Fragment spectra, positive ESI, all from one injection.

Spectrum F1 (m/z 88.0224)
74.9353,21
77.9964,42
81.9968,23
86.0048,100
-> Ion formula C3H6NS+; adduct and structure open. A better scan would help confirm this. Retention time: 887 s.

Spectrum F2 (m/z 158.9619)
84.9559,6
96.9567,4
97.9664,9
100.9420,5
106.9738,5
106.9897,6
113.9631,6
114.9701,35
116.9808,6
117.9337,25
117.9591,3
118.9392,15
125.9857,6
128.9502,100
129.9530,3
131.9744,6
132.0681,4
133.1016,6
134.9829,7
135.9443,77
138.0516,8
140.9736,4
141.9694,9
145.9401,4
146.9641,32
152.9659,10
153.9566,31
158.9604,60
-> Reads as inorganic or metal-containing ion. (p = 0.80). Retention time: 890 s.

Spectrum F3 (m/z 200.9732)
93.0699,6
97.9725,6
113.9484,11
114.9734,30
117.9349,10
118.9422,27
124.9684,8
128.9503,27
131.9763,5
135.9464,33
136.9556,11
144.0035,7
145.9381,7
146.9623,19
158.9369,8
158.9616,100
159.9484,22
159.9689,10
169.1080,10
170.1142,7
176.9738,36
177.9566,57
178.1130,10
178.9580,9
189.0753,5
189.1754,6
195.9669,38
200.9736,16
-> Reads as inorganic or metal-containing ion. (p = 0.80). Retention time: 889 s.

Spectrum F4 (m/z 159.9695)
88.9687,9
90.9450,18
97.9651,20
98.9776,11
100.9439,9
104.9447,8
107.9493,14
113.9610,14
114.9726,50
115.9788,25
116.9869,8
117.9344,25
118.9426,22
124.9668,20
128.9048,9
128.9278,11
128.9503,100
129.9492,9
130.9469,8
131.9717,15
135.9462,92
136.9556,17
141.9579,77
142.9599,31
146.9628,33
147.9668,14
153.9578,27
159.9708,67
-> Reads as inorganic or metal-containing ion. (p = 0.80). Retention time: 892 s.

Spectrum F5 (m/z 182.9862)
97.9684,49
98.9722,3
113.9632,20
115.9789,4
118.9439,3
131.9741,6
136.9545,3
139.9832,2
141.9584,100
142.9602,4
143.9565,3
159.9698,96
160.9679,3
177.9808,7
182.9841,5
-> Reads as inorganic or metal-containing ion. (p = 0.80). Retention time: 892 s.

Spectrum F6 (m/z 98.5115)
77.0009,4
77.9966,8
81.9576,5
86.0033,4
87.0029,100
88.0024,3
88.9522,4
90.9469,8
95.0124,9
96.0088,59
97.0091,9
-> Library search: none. No formula scored well. Retention time: 891 s.

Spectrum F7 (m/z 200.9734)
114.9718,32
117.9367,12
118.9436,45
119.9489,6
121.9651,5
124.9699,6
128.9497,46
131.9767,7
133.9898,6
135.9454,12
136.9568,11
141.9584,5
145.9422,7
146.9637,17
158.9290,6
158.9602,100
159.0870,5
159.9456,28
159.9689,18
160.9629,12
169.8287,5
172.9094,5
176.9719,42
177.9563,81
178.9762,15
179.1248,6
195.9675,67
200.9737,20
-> Reads as inorganic or metal-containing ion. (p = 0.80). Retention time: 890 s.

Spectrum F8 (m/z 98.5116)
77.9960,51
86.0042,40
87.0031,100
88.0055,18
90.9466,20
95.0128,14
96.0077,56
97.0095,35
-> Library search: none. No formula scored well. Retention time: 889 s.

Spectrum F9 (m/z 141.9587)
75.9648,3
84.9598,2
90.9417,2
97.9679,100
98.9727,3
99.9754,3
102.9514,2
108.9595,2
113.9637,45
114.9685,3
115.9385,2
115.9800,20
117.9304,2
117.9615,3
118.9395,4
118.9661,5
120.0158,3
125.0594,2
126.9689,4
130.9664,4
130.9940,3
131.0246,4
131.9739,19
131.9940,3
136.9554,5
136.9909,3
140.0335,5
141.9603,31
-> Reads as inorganic or metal-containing ion. (p = 0.80). Retention time: 892 s.

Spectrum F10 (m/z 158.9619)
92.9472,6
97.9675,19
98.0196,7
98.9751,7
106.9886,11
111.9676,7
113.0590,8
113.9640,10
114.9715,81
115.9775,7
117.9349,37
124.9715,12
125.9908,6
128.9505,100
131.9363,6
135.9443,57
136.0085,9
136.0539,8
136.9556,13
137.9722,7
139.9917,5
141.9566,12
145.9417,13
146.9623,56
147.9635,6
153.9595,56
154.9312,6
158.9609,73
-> Reads as inorganic or metal-containing ion. (p = 0.80). Retention time: 889 s.

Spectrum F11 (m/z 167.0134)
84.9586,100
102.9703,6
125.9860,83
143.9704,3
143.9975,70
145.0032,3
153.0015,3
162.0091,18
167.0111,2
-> Reads as inorganic or metal-containing ion. (p = 0.80). Retention time: 888 s.

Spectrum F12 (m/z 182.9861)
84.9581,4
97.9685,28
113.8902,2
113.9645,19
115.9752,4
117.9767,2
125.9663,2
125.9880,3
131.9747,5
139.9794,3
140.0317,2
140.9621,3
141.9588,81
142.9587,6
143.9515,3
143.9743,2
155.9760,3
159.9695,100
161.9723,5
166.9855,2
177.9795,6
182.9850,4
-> Reads as inorganic or metal-containing ion. (p = 0.80). Retention time: 890 s.

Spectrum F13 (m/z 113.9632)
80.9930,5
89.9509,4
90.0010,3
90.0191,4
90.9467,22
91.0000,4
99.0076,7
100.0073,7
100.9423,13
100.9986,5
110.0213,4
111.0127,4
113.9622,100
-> Probably not a sample metabolite as such: iron adduct ion, FeC2H4NO+. (p = 0.96). Retention time: 887 s.

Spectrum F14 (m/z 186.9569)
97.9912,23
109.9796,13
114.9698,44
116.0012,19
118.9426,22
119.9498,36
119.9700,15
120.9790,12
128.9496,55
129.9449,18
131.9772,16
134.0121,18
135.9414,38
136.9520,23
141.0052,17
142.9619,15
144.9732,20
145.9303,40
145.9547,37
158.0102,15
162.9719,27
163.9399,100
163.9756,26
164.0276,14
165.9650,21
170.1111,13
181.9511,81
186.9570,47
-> Reads as inorganic or metal-containing ion. A better scan would help confirm this. (p = 0.77). Retention time: 889 s.

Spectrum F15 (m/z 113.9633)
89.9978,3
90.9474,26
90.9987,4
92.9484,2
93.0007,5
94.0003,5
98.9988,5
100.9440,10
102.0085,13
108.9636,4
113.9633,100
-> Reads as inorganic or metal-containing ion. (p = 0.80). Retention time: 888 s.

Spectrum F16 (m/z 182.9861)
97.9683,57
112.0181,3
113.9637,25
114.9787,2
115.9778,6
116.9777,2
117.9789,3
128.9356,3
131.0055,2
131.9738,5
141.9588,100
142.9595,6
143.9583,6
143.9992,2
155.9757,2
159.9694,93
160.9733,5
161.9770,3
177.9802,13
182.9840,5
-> Reads as inorganic or metal-containing ion. (p = 0.80). Retention time: 891 s.

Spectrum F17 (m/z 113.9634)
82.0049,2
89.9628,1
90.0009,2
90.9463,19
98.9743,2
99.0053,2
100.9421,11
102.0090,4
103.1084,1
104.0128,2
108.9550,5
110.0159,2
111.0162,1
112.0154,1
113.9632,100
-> Reads as inorganic or metal-containing ion. (p = 0.80). Retention time: 891 s.

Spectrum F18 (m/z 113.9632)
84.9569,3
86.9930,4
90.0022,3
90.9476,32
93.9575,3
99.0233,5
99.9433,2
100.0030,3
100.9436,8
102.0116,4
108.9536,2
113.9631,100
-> Reads as inorganic or metal-containing ion. (p = 0.80). Retention time: 890 s.

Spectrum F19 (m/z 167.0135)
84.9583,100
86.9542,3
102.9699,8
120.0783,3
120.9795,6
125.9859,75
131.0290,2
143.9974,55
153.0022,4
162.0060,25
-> Reads as inorganic or metal-containing ion. (p = 0.80). Retention time: 890 s.

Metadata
Source: Mus musculus
Acquired on: maXis
Preparation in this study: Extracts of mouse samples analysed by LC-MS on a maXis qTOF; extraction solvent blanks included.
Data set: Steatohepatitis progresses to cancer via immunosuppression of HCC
Tags: HCC, NAFLD, NASH
